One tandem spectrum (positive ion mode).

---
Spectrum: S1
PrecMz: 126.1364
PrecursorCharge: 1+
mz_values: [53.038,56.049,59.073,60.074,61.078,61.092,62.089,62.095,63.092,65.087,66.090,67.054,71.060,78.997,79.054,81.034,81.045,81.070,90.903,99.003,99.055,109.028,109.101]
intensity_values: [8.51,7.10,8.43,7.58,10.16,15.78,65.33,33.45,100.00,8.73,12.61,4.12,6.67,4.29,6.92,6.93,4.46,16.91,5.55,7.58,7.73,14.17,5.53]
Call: Unassigned. RT = 89 s Collision energy 35.

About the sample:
Source: Homo sapiens
Instrument: Thermo Orbitrap Fusion Lumos Tribrid
Sample: method: reversed-phase positive mode; material: pre-infusion CD19 CAR-T cells; clinical group: leukemia; outcome: Short term responders; sample source: CAR-T cells
Title: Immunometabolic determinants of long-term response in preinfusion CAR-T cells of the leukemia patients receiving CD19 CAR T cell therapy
